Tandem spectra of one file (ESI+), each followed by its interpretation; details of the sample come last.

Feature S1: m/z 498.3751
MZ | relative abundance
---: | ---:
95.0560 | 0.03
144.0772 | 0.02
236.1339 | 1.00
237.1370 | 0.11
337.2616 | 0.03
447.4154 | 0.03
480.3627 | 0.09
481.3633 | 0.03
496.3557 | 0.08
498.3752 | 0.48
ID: Tentative composition C35H48NO+. May be an in-source fragment. Much of the strong signal is not assigned to this ion. Observed at 442 s.

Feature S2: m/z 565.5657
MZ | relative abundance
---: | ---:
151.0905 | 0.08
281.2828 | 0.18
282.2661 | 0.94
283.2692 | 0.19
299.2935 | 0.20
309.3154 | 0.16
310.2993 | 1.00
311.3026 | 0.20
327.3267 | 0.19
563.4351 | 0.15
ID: Candidate ion formulas, none certain: C36H73N2O2+ (51% of fragment height). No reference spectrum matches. Observed at 447 s.

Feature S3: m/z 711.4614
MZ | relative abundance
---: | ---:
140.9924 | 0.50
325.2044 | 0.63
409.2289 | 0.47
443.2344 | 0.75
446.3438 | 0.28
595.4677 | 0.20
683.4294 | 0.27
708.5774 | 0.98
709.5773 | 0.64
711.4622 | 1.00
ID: Neutral losses: C2H4 to 683.4294. No confident formula. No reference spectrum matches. Observed at 448 s.

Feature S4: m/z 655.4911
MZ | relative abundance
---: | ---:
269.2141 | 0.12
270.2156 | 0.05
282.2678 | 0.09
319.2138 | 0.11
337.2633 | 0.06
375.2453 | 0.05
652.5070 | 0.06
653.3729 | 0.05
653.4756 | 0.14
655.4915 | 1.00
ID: No confident formula. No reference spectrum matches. Observed at 449 s.

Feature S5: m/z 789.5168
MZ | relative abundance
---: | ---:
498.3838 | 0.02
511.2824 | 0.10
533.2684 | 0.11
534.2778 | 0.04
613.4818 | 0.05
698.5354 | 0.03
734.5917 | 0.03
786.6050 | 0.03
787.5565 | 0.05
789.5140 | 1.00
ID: Neutral losses: C6H8O6 to 613.4818. No confident formula. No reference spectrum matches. Observed at 450 s.

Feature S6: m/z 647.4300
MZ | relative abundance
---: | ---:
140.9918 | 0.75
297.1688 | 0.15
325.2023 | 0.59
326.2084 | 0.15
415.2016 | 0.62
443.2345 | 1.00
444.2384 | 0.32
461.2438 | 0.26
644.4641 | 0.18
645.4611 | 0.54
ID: No confident formula. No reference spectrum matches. Observed at 452 s.

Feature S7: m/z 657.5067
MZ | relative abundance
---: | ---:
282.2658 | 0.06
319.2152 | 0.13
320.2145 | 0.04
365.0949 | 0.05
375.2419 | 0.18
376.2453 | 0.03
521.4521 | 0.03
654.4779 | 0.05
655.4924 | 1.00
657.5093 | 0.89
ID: Candidate ion formulas, none certain: C36H69N2O8+ (70% of fragment height). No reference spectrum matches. Observed at 454 s.

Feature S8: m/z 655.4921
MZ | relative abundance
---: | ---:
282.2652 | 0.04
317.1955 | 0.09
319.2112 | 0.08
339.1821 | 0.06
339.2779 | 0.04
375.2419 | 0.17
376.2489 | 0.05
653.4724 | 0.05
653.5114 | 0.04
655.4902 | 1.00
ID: No confident formula. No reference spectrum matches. Observed at 456 s.

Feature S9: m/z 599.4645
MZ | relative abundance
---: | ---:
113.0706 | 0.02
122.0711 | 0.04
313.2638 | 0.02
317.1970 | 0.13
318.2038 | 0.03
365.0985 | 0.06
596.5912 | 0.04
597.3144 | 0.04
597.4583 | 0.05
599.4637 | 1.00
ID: Low-mass fragments fit 122.0711 C6H8N3+, 113.0706 C5H9N2O+. No confident formula. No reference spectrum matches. Observed at 458 s.

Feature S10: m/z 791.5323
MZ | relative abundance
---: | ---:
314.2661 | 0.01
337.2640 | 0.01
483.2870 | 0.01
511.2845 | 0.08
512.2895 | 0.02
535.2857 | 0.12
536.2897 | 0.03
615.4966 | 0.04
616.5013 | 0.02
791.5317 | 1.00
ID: Tentative composition C45H75O11+. Another ion of the same compound would help confirm this. Observed at 461 s.

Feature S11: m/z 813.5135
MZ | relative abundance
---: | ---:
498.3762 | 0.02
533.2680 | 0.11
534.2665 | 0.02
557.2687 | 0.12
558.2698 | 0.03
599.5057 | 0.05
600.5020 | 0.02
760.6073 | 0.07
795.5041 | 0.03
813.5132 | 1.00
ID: Tentative composition C45H74NaO11+. Observed at 461 s.

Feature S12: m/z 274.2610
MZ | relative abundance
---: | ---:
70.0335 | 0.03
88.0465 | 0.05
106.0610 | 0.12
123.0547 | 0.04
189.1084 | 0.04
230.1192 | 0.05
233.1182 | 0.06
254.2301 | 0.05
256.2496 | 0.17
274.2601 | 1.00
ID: Neutral losses: H2O to 256.2496. No confident formula. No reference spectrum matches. Observed at 462 s.

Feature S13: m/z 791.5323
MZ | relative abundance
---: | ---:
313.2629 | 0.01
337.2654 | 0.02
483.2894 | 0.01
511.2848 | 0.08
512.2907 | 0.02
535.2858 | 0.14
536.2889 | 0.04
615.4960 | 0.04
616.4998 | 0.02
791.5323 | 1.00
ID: Tentative composition C45H75O11+. Another ion of the same compound would help confirm this. Observed at 464 s.

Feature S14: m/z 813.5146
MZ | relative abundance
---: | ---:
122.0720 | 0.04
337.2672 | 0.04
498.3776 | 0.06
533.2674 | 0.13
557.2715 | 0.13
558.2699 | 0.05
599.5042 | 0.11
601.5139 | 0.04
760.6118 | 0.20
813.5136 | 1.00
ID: Tentative composition C45H74NaO11+. A better scan would help confirm this. Observed at 465 s.

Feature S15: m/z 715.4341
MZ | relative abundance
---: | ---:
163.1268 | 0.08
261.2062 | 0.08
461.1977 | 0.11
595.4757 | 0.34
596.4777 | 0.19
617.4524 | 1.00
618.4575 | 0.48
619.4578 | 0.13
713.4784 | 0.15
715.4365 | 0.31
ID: Tentative composition C39H65NaO8P+. Observed at 482 s.

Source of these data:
Organism or sample type: Cortinarius bolderensis
Acquired on: impact HD
Run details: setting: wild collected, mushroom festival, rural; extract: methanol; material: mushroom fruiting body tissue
Title: Mount Pisgah Mushrooms 2019 Samples
Repository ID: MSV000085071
